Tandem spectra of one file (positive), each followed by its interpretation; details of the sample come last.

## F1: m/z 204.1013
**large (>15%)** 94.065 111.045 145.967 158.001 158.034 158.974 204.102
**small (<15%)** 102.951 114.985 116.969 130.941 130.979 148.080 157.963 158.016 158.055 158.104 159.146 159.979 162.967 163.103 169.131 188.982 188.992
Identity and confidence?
Tentative composition C12H14NO2+. Retention time: 13.8 min.

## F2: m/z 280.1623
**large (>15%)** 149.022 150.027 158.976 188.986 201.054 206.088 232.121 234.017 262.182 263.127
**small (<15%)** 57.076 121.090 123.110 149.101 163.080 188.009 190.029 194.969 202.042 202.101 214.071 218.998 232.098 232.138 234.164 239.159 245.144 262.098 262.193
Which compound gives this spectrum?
Tentative composition C16H23O4+. The selected precursor is its M+1 isotope peak. Retention time: 13.8 min.

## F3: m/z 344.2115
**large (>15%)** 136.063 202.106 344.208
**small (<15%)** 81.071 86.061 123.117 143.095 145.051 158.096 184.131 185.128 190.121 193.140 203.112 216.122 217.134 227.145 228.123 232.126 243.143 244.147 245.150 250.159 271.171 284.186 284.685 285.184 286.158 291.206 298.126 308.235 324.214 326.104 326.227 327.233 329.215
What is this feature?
Precursor loses HCl to 308.235. By mass alone: 123.117 C9H15+, 86.061 C4H8NO+, 81.071 C6H9+. Retention time: 13.8 min.

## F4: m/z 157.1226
**large (>15%)** 97.102 [C7H13+ (loss of C2H4O2)] 121.103 139.113 [C9H15O+ (loss of H2O)] 157.122 [C9H17O2+ precursor]
**small (<15%)** 55.055 69.074 81.073 95.087 [C7H11+ (loss of C2H6O2)] 97.071 98.973 111.089 111.118 [C8H15+ (loss of CH2O2)] 124.956 129.068
What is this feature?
Likely formula C9H16O2 ([M+H]+, ion C9H17O2+). A better scan would help confirm this. Retention time: 13.8 min.
Structure candidates for C9H16O2 [M+H]+, most likely first: Delta-nonalactone, CCCCC1CCCC(=O)O1, p=18%; -Nonanolactone, CCCCCC1CCC(=O)O1, p=5%; Ethyl 4-heptenoate, CCC=CCCC(=O)OCC, p=4%; 7-propan-2-yloxepan-2-one, CC(C)C1CCCCC(=O)O1, p=3%; other, p=70%

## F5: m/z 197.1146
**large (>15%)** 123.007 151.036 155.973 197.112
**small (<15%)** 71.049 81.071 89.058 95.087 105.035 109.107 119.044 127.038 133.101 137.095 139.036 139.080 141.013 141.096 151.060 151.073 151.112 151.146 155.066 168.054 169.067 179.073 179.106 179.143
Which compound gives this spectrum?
Precursor loses H2O to 179.106, C2H4O2 to 137.095. By mass alone: 89.058 C4H9O2+. Retention time: 13.8 min.

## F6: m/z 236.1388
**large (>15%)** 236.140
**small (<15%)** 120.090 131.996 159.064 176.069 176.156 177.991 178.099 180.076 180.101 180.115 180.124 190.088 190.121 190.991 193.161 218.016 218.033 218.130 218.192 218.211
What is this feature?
Precursor loses H2O to 218.130, C4H8 to 180.076. Retention time: 13.8 min.

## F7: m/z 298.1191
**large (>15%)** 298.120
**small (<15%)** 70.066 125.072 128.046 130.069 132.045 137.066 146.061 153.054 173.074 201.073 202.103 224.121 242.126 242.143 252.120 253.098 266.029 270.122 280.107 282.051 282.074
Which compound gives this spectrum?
Composition C16H16N3O3+; not identified further. A better scan would help confirm this. Retention time: 13.9 min.

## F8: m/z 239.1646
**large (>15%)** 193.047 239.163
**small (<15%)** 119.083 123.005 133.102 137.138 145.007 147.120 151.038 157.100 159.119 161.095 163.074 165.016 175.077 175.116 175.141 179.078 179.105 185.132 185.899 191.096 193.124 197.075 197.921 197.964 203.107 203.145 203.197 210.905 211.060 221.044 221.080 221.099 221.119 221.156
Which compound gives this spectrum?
Tentative composition C14H23O3+. Another ion of the same compound would help confirm this. Retention time: 13.9 min.

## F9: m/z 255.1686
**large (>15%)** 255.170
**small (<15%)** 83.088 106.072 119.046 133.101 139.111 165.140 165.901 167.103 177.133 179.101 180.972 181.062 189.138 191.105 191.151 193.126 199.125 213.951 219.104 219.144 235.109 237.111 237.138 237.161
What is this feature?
Precursor loses H2O to 237.161. Retention time: 13.9 min.

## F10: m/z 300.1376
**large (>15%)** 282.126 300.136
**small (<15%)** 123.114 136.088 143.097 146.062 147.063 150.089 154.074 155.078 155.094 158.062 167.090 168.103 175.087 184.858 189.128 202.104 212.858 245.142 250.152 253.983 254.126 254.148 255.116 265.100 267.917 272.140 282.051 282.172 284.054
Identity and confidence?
Precursor loses H2O to 282.126. Ranked ion formulas (unconfirmed): C13H22N3O3S+ 0.54. The first would be C13H21N3O3S as [M+H]+. If C13H22N3O3S+: fragment formulas: 282.126 C13H20N3O2S+, 255.116 C12H19N2O2S+, 254.148 C12H20N3O3+, 175.087 C10H11N2O+, 168.103 C9H14NO2+, 167.090 C10H15S+, 146.062 C6H12NOS+. Retention time: 13.9 min.

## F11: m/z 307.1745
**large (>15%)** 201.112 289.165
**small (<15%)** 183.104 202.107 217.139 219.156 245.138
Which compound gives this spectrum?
Precursor loses H2O to 289.165. Ranked ion formulas (unconfirmed): C14H27O7+ 0.85; C15H23N4O3+ 0.13. The first would be C14H26O7 as [M+H]+. If C14H27O7+: main product ions: 289.165 C14H25O6+, 245.138 C12H21O5+, 201.112 C10H17O4+. Retention time: 13.9 min.

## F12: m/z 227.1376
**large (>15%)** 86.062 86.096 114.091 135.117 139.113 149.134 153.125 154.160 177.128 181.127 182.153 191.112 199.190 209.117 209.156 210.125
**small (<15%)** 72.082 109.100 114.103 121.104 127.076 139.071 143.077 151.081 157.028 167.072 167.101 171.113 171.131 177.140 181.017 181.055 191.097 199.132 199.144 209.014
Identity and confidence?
Precursor loses CO to 199.144. By mass alone: 86.096 C5H12N+, 72.082 C4H10N+. Possible markers: 86.096 (leucine or isoleucine immonium). Retention time: 13.9 min.

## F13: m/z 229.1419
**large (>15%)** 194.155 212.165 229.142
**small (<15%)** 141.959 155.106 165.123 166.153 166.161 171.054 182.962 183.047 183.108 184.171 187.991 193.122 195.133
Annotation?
Tentative composition C10H22NaO4+. Another ion of the same compound would help confirm this. Retention time: 13.9 min.

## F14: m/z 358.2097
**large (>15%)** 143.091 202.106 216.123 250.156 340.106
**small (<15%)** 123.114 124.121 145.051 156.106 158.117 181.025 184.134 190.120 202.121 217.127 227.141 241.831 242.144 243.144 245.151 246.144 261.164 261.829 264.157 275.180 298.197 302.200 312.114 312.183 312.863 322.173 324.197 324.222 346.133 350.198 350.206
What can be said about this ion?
Tentative composition C20H28N3O3+. Another ion of the same compound would help confirm this. Some main peaks are unassigned, so the spectrum may be mixed. Retention time: 14.0 min.

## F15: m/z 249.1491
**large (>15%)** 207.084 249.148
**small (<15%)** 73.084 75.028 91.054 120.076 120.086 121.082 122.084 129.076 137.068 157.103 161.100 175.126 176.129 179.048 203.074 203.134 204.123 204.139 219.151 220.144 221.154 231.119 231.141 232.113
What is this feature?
Tentative composition C15H21O3+. Retention time: 14.0 min.

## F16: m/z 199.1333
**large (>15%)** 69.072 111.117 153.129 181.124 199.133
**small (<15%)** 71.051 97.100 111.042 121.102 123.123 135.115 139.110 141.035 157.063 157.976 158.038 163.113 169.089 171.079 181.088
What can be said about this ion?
Precursor loses H2O to 181.124, 2 H2O to 163.113, CH2O2 to 153.129. Ranked ion formulas (unconfirmed): C11H19O3+ 0.91. If C11H19O3+: assigned ions: 181.124 C11H17O2+, 163.113 C11H15O+, 153.129 C10H17O+, 121.102 C9H13+, 111.117 C8H15+, 71.051 C4H7O+. Retention time: 14.0 min.

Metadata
MS platform: TripleTOF 5600
Run type: pooled QC
Method: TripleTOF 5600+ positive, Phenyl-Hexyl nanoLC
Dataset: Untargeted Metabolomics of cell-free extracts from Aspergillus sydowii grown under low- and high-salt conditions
